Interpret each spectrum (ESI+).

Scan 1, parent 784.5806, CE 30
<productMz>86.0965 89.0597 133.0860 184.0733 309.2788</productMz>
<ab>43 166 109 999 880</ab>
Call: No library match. No formula scored well. Fragments with one fitting formula: 133.0860 C6H13O3+, 89.0597 C4H9O2+. Often a marker: 89.0597 (polyethylene glycol unit); isomers are possible. RT = 6.0 min

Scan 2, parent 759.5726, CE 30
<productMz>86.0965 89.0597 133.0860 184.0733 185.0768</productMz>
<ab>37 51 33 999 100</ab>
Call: Tentatively the lipid PC 34:2 (C42H80NO8P, [M+H]+). What was isolated is the M+1 isotope of that ion. Estimated probability 0.50. RT = 6.0 min

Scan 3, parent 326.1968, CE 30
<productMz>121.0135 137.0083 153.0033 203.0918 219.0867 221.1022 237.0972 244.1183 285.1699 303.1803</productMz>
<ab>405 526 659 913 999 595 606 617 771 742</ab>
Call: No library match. No formula scored well. RT = 6.1 min

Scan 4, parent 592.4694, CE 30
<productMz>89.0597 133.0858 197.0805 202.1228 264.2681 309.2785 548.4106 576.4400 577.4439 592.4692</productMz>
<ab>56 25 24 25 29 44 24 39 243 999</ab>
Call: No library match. No formula scored well. Fragments with one fitting formula: 133.0858 C6H13O3+, 89.0597 C4H9O2+. Often a marker: 89.0597 (polyethylene glycol unit); isomers are possible. RT = 6.1 min

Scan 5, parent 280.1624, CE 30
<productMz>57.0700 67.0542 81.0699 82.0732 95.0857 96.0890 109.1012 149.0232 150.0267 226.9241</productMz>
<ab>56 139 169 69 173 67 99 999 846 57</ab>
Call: [M+H]+ of C16H22O4; a weak lead is Dibutyl phthalate, CCCCOC(=O)c1ccccc1C(=O)OCCCC or something close to it. Class: Benzene and substituted derivatives. What was isolated is the M+1 isotope of that ion. Estimated probability 0.62. RT = 6.1 min

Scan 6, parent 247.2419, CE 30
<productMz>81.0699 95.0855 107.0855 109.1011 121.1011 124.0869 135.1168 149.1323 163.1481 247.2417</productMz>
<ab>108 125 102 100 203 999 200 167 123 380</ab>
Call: The ion is C18H31+. Estimated probability 1.00. The spectrum may be mixed. RT = 6.2 min.
Fragment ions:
247.2417 = C18H31+ (precursor)
163.1481 = C12H19+ loss of C6H12
149.1323 = C11H17+ loss of C7H14
135.1168 = C10H15+ loss of C8H16
121.1011 = C9H13+ loss of C9H18
109.1011 = C8H13+ loss of C10H18
107.0855 = C8H11+ loss of C10H20
95.0855 = C7H11+ loss of C11H20
81.0699 = C6H9+ loss of C12H22
Possible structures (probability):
0.16 octadeca-7,9,12-trien-6-ol, CCCCCC=CCC=CC=CC(O)CCCCC as [M+H-H2O]+
0.08 octadeca-9,12,15-trien-8-ol, CCC=CCC=CCC=CC(O)CCCCCCC as [M+H-H2O]+
0.06 octadeca-3,6,9,12-tetraene, CCC=CCC=CCC=CCC=CCCCCC as [M+H]+
0.70 not listed

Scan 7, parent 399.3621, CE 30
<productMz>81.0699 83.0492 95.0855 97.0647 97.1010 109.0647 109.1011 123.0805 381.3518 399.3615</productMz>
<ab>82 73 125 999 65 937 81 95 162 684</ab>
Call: [M+H]+ of C28H46O; best candidate, uncertain: campest-4-en-3-one, CC(C)C(C)CCC(C)C1CCC2C3CCC4=CC(=O)CCC4(C)C3CCC12C. Class: Steroids and steroid derivatives. Estimated probability 0.70. RT = 6.2 min.
Fragment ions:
399.3615 = C28H47O+ (precursor)
381.3518 = C28H45+ loss of H2O
123.0805 = C8H11O+
109.1011 = C8H13+
109.0647 = C7H9O+
97.1010 = C7H13+
97.0647 = C6H9O+
95.0855 = C7H11+
83.0492 = C5H7O+
81.0699 = C6H9+
Possible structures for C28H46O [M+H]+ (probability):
0.70 campest-4-en-3-one, CC(C)C(C)CCC(C)C1CCC2C3CCC4=CC(=O)CCC4(C)C3CCC12C
0.03 CCC(C)CCCC(C)C1CCC2C3CCC4=CC(=O)CCC4(C)C3CCC12C
0.27 not listed

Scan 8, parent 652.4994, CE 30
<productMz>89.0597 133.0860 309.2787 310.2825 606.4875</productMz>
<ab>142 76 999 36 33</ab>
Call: [M+NH4]+ of C34H66O10; a weak lead is CCCCCCCCC=CCCCCCCCC(=O)OCCOCCOCCOCCOCCOCCOCCOCCO or something close to it. Class: Fatty Acyls. Estimated probability 0.59. RT = 6.2 min.
Fragment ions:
309.2787 = C20H37O2+
Possible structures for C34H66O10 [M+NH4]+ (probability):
0.59 CCCCCCCCC=CCCCCCCCC(=O)OCCOCCOCCOCCOCCOCCOCCOCCO
0.41 not listed

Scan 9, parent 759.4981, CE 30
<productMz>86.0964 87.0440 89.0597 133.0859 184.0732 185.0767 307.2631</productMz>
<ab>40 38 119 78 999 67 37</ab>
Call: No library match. No formula scored well. Fragments with one fitting formula: 133.0859 C6H13O3+, 89.0597 C4H9O2+. The spectrum may be mixed. RT = 6.2 min

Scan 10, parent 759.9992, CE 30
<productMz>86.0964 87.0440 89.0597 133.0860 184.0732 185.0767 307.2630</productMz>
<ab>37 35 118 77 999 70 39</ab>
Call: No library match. No formula scored well. Fragments with one fitting formula: 133.0860 C6H13O3+, 89.0597 C4H9O2+. The spectrum may be mixed. RT = 6.2 min

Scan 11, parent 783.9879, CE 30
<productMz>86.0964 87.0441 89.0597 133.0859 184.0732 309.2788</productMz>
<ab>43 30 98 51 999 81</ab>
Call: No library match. No formula scored well. Fragments with one fitting formula: 133.0859 C6H13O3+, 89.0597 C4H9O2+. The spectrum may be mixed. RT = 6.2 min

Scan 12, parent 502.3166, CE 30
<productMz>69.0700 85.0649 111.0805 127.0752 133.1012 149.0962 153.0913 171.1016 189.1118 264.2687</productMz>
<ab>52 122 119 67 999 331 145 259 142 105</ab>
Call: [M+NH4]+ of C29H40O6, probably CCCc1ccc(C2OC(C(O)CO)C3OC(c4ccc(CCC)cc4)OC(CCC)C3O2)cc1. Estimated probability 0.80. RT = 6.3 min.
Fragment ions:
264.2687 = C18H34N+
189.1118 = C9H17O4+
171.1016 = C9H15O3+
153.0913 = C9H13O2+
149.0962 = C10H13O+
133.1012 = C10H13+
127.0752 = C7H11O2+
111.0805 = C7H11O+
85.0649 = C5H9O+
69.0700 = C5H9+
Possible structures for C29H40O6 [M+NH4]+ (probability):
0.80 CCCc1ccc(C2OC(C(O)CO)C3OC(c4ccc(CCC)cc4)OC(CCC)C3O2)cc1
0.20 not listed

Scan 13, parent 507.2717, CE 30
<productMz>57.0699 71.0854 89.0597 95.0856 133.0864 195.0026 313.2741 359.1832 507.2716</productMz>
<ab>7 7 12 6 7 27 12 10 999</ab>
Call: The ion is C29H40NaO6+. Class: Benzene and substituted derivatives. Another ion of the same compound would help confirm this. Estimated probability 0.97. RT = 6.3 min.
Fragment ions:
507.2716 = C29H40NaO6+ (precursor)
359.1832 = C19H28NaO5+ loss of C10H12O
95.0856 = C7H11+
71.0854 = C5H11+
57.0699 = C4H9+

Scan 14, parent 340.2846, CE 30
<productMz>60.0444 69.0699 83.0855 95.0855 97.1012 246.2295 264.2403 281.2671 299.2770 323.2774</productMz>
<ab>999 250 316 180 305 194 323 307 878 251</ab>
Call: C20H38NO3+; most likely C20H37NO3 as [M+H]+. No structure assigned. Estimated probability 0.78. RT = 6.3 min.
Fragment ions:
97.1012 = C7H13+
95.0855 = C7H11+
83.0855 = C6H11+
69.0699 = C5H9+
60.0444 = C2H6NO+

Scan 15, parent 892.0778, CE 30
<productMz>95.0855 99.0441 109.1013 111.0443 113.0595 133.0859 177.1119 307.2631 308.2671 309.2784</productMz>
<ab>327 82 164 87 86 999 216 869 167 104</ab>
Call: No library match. No formula scored well. Fragments with one fitting formula: 133.0859 C6H13O3+, 113.0595 C6H9O2+, 111.0443 C6H7O2+, 109.1013 C8H13+, 99.0441 C5H7O2+, 95.0855 C7H11+. Often a marker: 133.0859 (polyethylene glycol unit); isomers are possible. The spectrum may be mixed. RT = 6.4 min

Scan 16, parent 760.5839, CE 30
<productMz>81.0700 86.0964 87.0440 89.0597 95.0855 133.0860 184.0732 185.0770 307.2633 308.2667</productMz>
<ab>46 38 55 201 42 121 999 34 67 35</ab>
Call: Probably PC 34:1, C42H82NO8P, as [M+H]+. Estimated probability 0.70. The spectrum may be mixed. RT = 6.4 min.
Fragment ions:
307.2633 = C20H35O2+
184.0732 = C5H15NO4P+
95.0855 = C7H11+
87.0440 = C4H7O2+
81.0700 = C6H9+

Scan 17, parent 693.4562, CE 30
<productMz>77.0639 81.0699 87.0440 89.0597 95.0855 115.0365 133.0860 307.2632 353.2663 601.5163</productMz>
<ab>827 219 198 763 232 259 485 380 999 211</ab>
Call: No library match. No formula scored well. Fragments with one fitting formula: 133.0860 C6H13O3+, 95.0855 C7H11+, 89.0597 C4H9O2+, 87.0440 C4H7O2+, 81.0699 C6H9+. Often a marker: 133.0860 (polyethylene glycol unit), 89.0597 (polyethylene glycol unit); isomers are possible. The spectrum may be mixed. RT = 6.4 min

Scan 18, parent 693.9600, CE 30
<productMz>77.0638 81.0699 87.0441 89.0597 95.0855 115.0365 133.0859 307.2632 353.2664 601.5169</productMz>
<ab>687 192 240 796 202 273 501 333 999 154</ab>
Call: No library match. No formula scored well. Fragments with one fitting formula: 133.0859 C6H13O3+, 95.0855 C7H11+, 89.0597 C4H9O2+, 87.0441 C4H7O2+, 81.0699 C6H9+. Often a marker: 133.0859 (polyethylene glycol unit), 89.0597 (polyethylene glycol unit); isomers are possible. The spectrum may be mixed. RT = 6.4 min

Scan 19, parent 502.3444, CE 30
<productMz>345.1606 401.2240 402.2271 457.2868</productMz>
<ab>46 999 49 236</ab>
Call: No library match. Tentative formulas, best first: C30H49NO3P+ (84% of fragment height). Precursor loses C2H7N to 457.2868. RT = 6.5 min

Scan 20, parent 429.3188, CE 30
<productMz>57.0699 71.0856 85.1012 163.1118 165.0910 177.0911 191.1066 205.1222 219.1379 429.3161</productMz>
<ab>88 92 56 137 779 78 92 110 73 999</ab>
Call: [M+Na]+ of C22H46O6; a weak lead is Laureth-5, CCCCCCCCCCCCOCCOCCOCCOCCOCCO or something close to it. Class: Organooxygen compounds. Another ion of the same compound would help confirm this. Estimated probability 0.64. The spectrum may be mixed. RT = 6.5 min.
Fragment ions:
429.3161 = C22H46NaO6+ (precursor)
165.0910 = C10H13O2+
163.1118 = C11H15O+
85.1012 = C6H13+
71.0856 = C5H11+
57.0699 = C4H9+

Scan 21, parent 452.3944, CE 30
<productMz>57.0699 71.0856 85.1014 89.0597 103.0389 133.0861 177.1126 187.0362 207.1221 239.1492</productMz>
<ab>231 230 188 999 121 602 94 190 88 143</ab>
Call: [M+NH4]+ of C24H50O6; a weak lead is CCCCCCCCCCCCCCOCCOCCOCCOCCOCCO or something close to it. Class: Organooxygen compounds. Estimated probability 0.52. RT = 6.5 min.
Fragment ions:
239.1492 = C10H23O6+
207.1221 = C9H19O5+
103.0389 = C4H7O3+
85.1014 = C6H13+
71.0856 = C5H11+
57.0699 = C4H9+
Possible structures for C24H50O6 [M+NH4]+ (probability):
0.52 CCCCCCCCCCCCCCOCCOCCOCCOCCOCCO
0.48 not listed

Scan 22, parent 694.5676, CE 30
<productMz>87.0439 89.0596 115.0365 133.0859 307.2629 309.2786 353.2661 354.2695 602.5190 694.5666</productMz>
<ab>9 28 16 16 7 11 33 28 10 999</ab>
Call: Best ion formula, uncertain: C40H78NaO7+. What was isolated is the M+1 isotope of that ion. Estimated probability 0.75. RT = 6.5 min

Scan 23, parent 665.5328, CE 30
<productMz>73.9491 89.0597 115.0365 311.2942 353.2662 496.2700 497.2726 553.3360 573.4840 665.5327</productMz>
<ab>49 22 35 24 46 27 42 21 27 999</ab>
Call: C38H74NaO7+; most likely C38H74O7 as [M+Na]+. No structure assigned. RT = 6.5 min

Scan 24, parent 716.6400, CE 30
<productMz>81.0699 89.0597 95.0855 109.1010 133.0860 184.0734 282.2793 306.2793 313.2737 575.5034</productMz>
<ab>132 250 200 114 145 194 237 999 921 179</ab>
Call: Best ion formula, uncertain: C42H86NO7+. This spectrum alone may not be enough to confirm it. Estimated probability 0.78. The spectrum may be mixed. RT = 6.6 min.
Fragment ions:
313.2737 = C19H37O3+
306.2793 = C20H36NO+
282.2793 = C18H36NO+
184.0734 = C9H12O4+•
109.1010 = C8H13+
95.0855 = C7H11+
81.0699 = C6H9+

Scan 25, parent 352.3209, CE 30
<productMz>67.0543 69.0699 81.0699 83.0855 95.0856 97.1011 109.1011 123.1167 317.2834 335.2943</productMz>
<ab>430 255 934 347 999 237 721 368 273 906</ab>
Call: Tentatively the lipid FA 22:3 (C22H38O2, [M+NH4]+). Estimated probability 0.54. RT = 6.6 min.
Fragment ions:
335.2943 = C22H39O2+ loss of NH3
317.2834 = C22H37O+ loss of H2O + NH3
123.1167 = C9H15+
109.1011 = C8H13+
97.1011 = C7H13+
95.0856 = C7H11+
83.0855 = C6H11+
81.0699 = C6H9+
69.0699 = C5H9+
67.0543 = C5H7+

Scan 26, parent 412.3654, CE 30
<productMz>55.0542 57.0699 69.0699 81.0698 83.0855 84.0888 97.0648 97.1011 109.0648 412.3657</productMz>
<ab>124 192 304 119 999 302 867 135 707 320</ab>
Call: [M+H]+ of C29H46O; best candidate, uncertain: Stigmasta-4,22-dien-3-one, CCC(C=CC(C)C1CCC2C3CCC4=CC(=O)CCC4(C)C3CCC12C)C(C)C. What was isolated is the M+1 isotope of that ion. Estimated probability 0.51. RT = 6.6 min

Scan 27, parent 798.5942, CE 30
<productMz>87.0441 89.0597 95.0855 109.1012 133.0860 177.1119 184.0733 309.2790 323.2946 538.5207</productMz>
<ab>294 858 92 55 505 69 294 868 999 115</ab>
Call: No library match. No formula scored well. Fragments with one fitting formula: 133.0860 C6H13O3+, 109.1012 C8H13+, 95.0855 C7H11+, 89.0597 C4H9O2+, 87.0441 C4H7O2+. Often a marker: 133.0860 (polyethylene glycol unit), 89.0597 (polyethylene glycol unit); isomers are possible. RT = 6.6 min

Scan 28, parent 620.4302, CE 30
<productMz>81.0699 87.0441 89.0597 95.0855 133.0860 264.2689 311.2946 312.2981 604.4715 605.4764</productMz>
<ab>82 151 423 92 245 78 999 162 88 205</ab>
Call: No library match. No formula scored well. Fragments with one fitting formula: 133.0860 C6H13O3+, 95.0855 C7H11+, 89.0597 C4H9O2+, 87.0441 C4H7O2+, 81.0699 C6H9+. Often a marker: 133.0860 (polyethylene glycol unit), 89.0597 (polyethylene glycol unit); isomers are possible. The spectrum may be mixed. RT = 6.6 min

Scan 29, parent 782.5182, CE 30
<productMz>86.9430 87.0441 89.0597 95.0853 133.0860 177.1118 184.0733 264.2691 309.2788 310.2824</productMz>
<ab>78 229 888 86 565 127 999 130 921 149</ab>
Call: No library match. No formula scored well. Fragments with one fitting formula: 133.0860 C6H13O3+, 95.0853 C7H11+, 89.0597 C4H9O2+, 87.0441 C4H7O2+. Often a marker: 133.0860 (polyethylene glycol unit), 89.0597 (polyethylene glycol unit); isomers are possible. The spectrum may be mixed. RT = 6.6 min

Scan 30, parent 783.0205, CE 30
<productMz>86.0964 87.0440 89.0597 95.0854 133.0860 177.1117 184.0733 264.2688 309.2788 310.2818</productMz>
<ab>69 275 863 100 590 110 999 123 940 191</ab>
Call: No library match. No formula scored well. Fragments with one fitting formula: 133.0860 C6H13O3+, 95.0854 C7H11+, 89.0597 C4H9O2+, 87.0440 C4H7O2+, 86.0964 C5H12N+. Often a marker: 133.0860 (polyethylene glycol unit), 89.0597 (polyethylene glycol unit); isomers are possible. The spectrum may be mixed. RT = 6.6 min

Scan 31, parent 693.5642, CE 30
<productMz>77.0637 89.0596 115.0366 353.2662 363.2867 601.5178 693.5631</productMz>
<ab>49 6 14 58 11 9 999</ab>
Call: Best ion formula, uncertain: C40H78NaO7+. Estimated probability 0.76. RT = 6.6 min.
Fragment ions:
693.5631 = C40H78NaO7+ (precursor)
363.2867 = C21H40NaO3+
353.2662 = C19H38NaO4+
115.0366 = C3H8NaO3+

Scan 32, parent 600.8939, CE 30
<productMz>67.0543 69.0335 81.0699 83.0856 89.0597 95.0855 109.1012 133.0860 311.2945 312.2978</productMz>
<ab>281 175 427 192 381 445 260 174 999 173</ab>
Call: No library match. No formula scored well. Fragments with one fitting formula: 133.0860 C6H13O3+, 109.1012 C8H13+, 95.0855 C7H11+, 89.0597 C4H9O2+, 83.0856 C6H11+, 81.0699 C6H9+, 69.0335 C4H5O+, 67.0543 C5H7+. Often a marker: 133.0860 (polyethylene glycol unit), 89.0597 (polyethylene glycol unit); isomers are possible. The spectrum may be mixed. RT = 6.7 min

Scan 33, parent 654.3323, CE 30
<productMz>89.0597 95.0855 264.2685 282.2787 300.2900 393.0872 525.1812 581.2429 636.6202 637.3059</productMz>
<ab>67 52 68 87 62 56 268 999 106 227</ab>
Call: Best ion formula, uncertain: C33H54NO8P2+. This spectrum alone may not be enough to confirm it. Estimated probability 0.69. RT = 6.7 min.
Fragment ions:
637.3059 = C33H51O8P2+ loss of NH3
581.2429 = C29H43O8P2+ loss of C4H11N
525.1812 = C25H35O8P2+ loss of C8H19N
393.0872 = C15H23O8P2+
300.2900 = C18H38NO2+
282.2787 = C18H36NO+
264.2685 = C18H34N+
95.0855 = C7H11+
Possible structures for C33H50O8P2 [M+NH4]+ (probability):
0.34 CC(C)(C)c1ccc(OP2(=O)OCC3(CO2)COP(=O)(Oc2ccc(C(C)(C)C)cc2C(C)(C)C)OC3)c(C(C)(C)C)c1
0.66 not listed

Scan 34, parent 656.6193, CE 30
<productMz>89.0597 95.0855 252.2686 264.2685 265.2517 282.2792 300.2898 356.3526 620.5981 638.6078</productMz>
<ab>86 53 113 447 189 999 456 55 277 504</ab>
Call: Tentatively the lipid Cer 40:0;O4 (C40H81NO5, [M+H]+). Estimated probability 0.54. RT = 6.7 min.
Fragment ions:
638.6078 = C40H80NO4+ loss of H2O
620.5981 = C40H78NO3+ loss of 2 H2O
356.3526 = C22H46NO2+
300.2898 = C18H38NO2+
282.2792 = C18H36NO+
265.2517 = C18H33O+
264.2685 = C18H34N+
252.2686 = C17H34N+
95.0855 = C7H11+

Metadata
Organism: Lacticaseibacillus casei
Mass spectrometer: Thermo Orbitrap Exploris 120
This injection: material: bacterial cells; time: 2 hours; treatment: hydrogen peroxide oxidative stress; dose: 1.5 mM; medium: MRS; method: positive ion mode, reversed phase; genotype: wild type
Project: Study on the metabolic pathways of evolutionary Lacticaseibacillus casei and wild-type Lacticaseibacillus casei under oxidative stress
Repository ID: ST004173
